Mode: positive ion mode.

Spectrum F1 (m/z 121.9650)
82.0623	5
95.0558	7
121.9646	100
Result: Likely inorganic or metal-containing ion. A better scan would help confirm this. Confidence 0.63. RT 10.1 min.

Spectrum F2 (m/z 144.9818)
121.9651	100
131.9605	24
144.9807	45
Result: Likely inorganic or metal-containing ion. Confidence 0.80. RT 10.2 min.

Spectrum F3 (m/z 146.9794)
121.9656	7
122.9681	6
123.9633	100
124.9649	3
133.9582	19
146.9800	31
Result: Likely inorganic or metal-containing ion. Confidence 0.80. RT 10.2 min.

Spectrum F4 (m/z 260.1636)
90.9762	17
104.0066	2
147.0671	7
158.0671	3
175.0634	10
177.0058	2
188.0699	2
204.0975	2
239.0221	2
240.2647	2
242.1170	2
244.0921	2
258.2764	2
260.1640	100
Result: Tentative composition C16H22NO2+. RT 10.3 min.

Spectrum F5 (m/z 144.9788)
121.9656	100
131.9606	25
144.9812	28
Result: Likely inorganic or metal-containing ion. A better scan would help confirm this. Confidence 0.53. RT 10.3 min.

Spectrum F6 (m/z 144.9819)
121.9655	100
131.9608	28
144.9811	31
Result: Likely inorganic or metal-containing ion. Confidence 0.80. RT 10.3 min.

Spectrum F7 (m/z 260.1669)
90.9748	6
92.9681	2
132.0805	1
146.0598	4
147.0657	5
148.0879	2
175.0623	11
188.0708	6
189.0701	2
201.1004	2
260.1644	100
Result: Tentative composition C16H22NO2+. Confidence 0.79. RT 10.3 min.
Peak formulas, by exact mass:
- m/z 260.1644 precursor
- m/z 188.0708 C11H10NO2+ (loss of C5H12)
- m/z 175.0623 C10H9NO2+•
- m/z 148.0879 C10H12O+•
- m/z 146.0598 C9H8NO+ (loss of C7H14O)
- m/z 132.0805 C9H10N+ (loss of C7H12O2)
Candidates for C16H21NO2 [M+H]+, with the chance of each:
- 2-heptyl-3-hydroxy-4(1H)-Quinolone, CCCCCCCc1nc2ccccc2c(O)c1O 19%
- none of these 81%

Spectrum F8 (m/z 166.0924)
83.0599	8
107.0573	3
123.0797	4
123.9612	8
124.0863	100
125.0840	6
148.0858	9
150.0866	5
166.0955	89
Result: Unknown. RT 10.5 min.

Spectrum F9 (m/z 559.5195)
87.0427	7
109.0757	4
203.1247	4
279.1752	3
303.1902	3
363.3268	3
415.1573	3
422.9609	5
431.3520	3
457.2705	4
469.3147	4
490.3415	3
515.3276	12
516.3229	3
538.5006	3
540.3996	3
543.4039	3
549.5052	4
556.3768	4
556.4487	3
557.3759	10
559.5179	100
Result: Tentative composition C34H68N2NaO2+. This ion alone may not settle the call. RT 10.5 min.

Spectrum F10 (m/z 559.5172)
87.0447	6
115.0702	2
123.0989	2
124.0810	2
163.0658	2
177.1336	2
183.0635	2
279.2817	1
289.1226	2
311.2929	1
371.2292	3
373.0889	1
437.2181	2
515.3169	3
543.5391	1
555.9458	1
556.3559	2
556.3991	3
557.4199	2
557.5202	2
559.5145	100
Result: Tentative composition C34H68N2NaO2+. This ion alone may not settle the call. RT 10.5 min.

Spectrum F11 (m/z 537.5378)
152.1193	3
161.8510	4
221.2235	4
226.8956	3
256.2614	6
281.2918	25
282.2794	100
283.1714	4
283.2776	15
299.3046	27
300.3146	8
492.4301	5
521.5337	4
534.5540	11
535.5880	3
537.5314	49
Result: Likely formula C34H68N2O2 ([M+H]+, ion C34H69N2O2+). A better scan would help confirm this. Confidence 0.91. RT 10.5 min.
Peak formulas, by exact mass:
- m/z 537.5314 precursor
- m/z 299.3046 C18H39N2O+
- m/z 282.2794 C18H36NO+
- m/z 256.2614 C16H34NO+
Candidates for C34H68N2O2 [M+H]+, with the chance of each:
- N-[2-(hexadecanoylamino)ethyl]hexadecanamide, CCCCCCCCCCCCCCCC(=O)NCCNC(=O)CCCCCCCCCCCCCCC 45%
- none of these 55%

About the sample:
Organism or sample type: Homo sapiens
Acquired on: maXis impact HD
Extract: 90% ethanol-water
Material: stool (fecal swab)
Method: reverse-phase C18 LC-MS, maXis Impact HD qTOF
Data set: American Gut Phase 1 - Metabolomics
MassIVE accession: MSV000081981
